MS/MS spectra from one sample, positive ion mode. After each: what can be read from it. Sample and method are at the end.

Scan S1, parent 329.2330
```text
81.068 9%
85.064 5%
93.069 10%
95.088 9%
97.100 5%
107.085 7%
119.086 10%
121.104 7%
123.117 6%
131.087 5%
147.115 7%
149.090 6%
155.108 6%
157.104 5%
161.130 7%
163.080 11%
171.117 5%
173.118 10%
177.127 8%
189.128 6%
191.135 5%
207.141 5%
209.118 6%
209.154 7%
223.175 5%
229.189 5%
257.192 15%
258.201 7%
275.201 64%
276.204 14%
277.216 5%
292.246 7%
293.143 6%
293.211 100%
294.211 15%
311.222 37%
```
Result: Tentative composition C18H33O5+. (p = 0.90). Retention time: 4.8 min.
Peaks:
- m/z 85.064 C5H9O+
- m/z 107.085 C8H11+
- m/z 119.086 C9H11+
- m/z 123.117 C9H15+
- m/z 171.117 C13H15+ (C5H18O5 lost)
- m/z 177.127 C12H17O+ (C6H16O4 lost)
- m/z 209.154 C13H21O2+ (C5H12O3 lost)
- m/z 275.201 C18H27O2+ (3 H2O lost)
- m/z 293.211 C18H29O3+ (2 H2O lost)
- m/z 311.222 C18H31O4+ (H2O lost)

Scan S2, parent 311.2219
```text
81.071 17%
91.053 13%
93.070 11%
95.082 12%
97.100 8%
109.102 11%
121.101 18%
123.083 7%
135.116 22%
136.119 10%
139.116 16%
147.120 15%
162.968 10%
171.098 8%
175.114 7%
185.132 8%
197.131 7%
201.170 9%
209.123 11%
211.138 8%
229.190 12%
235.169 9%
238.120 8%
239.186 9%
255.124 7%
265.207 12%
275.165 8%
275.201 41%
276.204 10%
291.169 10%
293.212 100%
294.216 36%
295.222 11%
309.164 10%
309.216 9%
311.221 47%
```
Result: C18H31O4+; most likely C18H30O4 as [M+H]+. No structure assigned. Retention time: 4.8 min.

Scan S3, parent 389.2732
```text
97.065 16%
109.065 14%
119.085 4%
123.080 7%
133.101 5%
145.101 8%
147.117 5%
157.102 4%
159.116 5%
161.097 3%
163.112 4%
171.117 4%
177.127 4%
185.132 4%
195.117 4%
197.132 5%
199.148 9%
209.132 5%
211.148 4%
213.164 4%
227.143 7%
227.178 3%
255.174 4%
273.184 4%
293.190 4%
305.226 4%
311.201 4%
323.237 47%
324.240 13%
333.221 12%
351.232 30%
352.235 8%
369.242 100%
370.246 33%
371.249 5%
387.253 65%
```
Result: Small ions: 159.116 C12H15+, 145.101 C11H13+, 123.080 C8H11O+, 109.065 C7H9O+, 97.065 C6H9O+. Formula: undetermined. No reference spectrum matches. Retention time: 4.7 min.

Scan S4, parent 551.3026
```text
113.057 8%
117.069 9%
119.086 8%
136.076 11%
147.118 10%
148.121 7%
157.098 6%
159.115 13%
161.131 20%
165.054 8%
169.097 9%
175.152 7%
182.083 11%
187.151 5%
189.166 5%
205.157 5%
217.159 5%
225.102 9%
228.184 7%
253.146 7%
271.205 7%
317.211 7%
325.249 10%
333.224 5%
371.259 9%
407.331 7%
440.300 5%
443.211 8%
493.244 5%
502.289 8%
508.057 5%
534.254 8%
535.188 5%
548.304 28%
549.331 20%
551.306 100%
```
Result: Small ions: 169.097 C8H13N2O2+, 136.076 C8H10NO+, 117.069 C9H9+. Commonly read as 136.076 (tyrosine immonium), though other structures fit. Formula: undetermined. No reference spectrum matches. Retention time: 4.8 min.

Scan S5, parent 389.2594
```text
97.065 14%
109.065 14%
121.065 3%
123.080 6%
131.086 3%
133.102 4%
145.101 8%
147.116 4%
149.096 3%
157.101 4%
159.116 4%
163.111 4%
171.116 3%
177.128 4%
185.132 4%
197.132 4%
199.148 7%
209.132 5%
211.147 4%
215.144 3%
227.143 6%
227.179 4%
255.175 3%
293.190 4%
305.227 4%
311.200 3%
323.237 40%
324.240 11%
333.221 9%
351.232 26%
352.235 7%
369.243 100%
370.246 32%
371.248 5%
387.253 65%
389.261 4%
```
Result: Small ions: 145.101 C11H13+, 123.080 C8H11O+, 109.065 C7H9O+, 97.065 C6H9O+. Formula: undetermined. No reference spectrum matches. Retention time: 4.7 min.

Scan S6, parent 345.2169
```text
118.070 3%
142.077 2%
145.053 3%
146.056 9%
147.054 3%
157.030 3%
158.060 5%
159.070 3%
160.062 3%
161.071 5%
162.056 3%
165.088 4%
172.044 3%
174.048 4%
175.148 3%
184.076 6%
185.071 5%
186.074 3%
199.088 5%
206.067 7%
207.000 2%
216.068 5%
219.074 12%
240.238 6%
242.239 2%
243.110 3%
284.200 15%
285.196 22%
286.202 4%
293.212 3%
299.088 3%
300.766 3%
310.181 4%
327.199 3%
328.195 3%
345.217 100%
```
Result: Tentative composition C20H29N2O3+. Retention time: 4.8 min.

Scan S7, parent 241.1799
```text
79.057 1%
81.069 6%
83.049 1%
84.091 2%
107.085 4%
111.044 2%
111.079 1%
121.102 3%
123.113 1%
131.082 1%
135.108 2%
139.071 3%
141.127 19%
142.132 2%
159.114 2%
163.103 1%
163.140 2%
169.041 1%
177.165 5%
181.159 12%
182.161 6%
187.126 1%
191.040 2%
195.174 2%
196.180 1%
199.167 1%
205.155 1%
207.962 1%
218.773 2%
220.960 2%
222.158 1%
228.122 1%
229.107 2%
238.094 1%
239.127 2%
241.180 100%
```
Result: Ion formula C14H25O3+; adduct and structure open. A better scan would help confirm this. (p = 0.96). Retention time: 4.8 min.
Peaks:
- m/z 83.049 C5H7O+ (C9H18O2 lost)
- m/z 107.085 C8H11+ (C6H14O3 lost)
- m/z 111.044 C6H7O2+ (C8H18O lost)
- m/z 121.102 C9H13+ (C5H12O3 lost)
- m/z 141.127 C9H17O+ (C5H8O2 lost)
- m/z 181.159 C12H21O+ (C2H4O2 lost)
- m/z 195.174 C13H23O+ (CH2O2 lost)
- m/z 241.180 C14H25O3+ precursor

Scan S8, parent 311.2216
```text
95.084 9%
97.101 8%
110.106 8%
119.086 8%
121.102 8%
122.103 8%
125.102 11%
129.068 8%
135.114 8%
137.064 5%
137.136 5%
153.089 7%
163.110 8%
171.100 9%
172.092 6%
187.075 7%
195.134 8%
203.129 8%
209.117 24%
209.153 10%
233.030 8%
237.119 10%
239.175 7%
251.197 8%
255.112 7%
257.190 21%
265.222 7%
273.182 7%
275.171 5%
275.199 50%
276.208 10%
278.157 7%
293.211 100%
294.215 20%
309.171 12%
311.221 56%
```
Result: C18H31O4+; most likely C18H30O4 as [M+H]+. No structure assigned. (p = 0.73). Retention time: 4.8 min.
Peaks:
- m/z 97.101 C7H13+
- m/z 119.086 C9H11+ (C9H20O4 lost)
- m/z 209.117 C12H17O3+ (C6H14O lost)
- m/z 209.153 C13H21O2+ (C5H10O2 lost)
- m/z 257.190 C18H25O+ (3 H2O lost)
- m/z 275.199 C18H27O2+ (2 H2O lost)
- m/z 276.208 C18H28O2+•
- m/z 293.211 C18H29O3+ (H2O lost)
- m/z 311.221 C18H31O4+ precursor

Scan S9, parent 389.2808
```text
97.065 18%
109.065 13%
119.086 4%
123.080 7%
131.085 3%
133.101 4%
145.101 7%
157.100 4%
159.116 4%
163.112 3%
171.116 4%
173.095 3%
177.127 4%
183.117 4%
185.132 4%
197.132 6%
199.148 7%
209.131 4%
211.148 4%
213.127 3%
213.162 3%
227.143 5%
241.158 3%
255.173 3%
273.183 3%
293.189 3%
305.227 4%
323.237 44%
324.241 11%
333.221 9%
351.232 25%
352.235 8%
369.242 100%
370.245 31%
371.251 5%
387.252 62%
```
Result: Small ions: 145.101 C11H13+, 123.080 C8H11O+, 109.065 C7H9O+, 97.065 C6H9O+. Formula: undetermined. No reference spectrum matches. Retention time: 4.8 min.

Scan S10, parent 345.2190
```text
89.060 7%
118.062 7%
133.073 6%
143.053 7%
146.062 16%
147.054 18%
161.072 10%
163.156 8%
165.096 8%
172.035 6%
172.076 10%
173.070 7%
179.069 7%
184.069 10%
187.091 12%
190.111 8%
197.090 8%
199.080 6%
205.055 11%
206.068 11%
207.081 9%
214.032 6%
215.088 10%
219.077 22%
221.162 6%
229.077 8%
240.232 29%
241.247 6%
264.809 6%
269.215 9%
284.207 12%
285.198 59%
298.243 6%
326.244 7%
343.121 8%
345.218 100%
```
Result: Tentative composition C20H29N2O3+. A better scan would help confirm this. Retention time: 4.8 min.

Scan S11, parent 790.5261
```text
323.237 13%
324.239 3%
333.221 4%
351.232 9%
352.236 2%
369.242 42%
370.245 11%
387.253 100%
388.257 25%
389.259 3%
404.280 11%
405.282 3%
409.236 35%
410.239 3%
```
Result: Tentative composition C48H72NO8+. This ion alone may not settle the call. (p = 0.89). Retention time: 4.7 min.
Peaks:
- m/z 323.237 C23H31O+
- m/z 351.232 C24H31O2+
- m/z 369.242 C24H33O3+
- m/z 387.253 C24H35O4+
- m/z 404.280 C24H38NO4+
- m/z 409.236 C26H33O4+

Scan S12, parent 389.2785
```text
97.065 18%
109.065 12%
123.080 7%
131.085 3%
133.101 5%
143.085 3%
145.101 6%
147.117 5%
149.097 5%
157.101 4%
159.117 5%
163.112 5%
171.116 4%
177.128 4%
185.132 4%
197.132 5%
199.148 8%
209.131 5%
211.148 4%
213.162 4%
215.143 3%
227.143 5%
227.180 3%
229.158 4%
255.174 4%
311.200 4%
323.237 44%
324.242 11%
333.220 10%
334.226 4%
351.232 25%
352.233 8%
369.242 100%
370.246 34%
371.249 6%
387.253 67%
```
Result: Small ions: 163.112 C11H15O+, 145.101 C11H13+, 133.101 C10H13+, 109.065 C7H9O+, 97.065 C6H9O+. Formula: undetermined. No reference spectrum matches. Retention time: 4.8 min.

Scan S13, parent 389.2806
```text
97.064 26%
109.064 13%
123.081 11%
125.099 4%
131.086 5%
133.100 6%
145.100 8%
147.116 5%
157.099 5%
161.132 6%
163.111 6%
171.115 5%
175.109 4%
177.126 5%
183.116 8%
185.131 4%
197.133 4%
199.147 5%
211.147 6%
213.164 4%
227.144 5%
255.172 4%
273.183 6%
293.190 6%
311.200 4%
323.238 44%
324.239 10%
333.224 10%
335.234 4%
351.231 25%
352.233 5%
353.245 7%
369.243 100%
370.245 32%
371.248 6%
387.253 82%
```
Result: Small ions: 161.132 C12H17+, 133.100 C10H13+, 123.081 C8H11O+, 97.064 C6H9O+. Formula: undetermined. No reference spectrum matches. Retention time: 4.8 min.

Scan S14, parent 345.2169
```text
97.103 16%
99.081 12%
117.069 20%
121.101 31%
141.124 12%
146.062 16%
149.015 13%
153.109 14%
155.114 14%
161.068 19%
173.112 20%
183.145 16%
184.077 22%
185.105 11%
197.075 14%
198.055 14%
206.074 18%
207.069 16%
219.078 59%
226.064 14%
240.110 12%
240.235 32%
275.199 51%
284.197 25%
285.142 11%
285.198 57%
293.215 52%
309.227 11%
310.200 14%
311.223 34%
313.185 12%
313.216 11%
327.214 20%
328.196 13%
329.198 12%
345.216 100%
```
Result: Small ions: 121.101 C9H13+, 117.069 C9H9+, 99.081 C6H11O+. Formula: undetermined. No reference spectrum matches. Retention time: 4.8 min.

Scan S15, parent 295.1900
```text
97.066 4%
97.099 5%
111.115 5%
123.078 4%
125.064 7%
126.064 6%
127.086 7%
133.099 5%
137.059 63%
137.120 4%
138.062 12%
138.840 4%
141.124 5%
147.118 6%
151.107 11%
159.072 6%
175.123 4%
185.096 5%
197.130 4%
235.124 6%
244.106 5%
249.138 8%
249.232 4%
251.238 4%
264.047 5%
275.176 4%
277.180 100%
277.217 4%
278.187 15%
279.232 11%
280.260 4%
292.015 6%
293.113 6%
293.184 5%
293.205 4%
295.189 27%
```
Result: C17H27O4+; most likely C17H26O4 as [M+H]+. No structure assigned. (p = 0.81). Retention time: 4.7 min.
Ranked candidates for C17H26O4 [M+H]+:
- 0.15 10-(4-hydroxy-3-methoxyphenyl)decanoic acid, COc1cc(CCCCCCCCCC(=O)O)ccc1O
- 0.05 5-hydroxy-1-(4-hydroxy-3-methoxyphenyl)decan-2-one, CCCCCC(O)CCC(=O)Cc1ccc(O)c(OC)c1
- 0.80 something else
Peaks:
- m/z 137.059 C8H9O2+ (C9H18O2 lost)
- m/z 277.180 C17H25O3+ (H2O lost)
- m/z 278.187 C17H26O3+•

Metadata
Organism: Homo sapiens
Instrument: maXis
Study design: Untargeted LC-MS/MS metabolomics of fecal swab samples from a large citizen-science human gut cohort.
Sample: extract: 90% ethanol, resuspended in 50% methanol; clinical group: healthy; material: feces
Data set: AmericanGut3K dataset
Keywords: Fecal
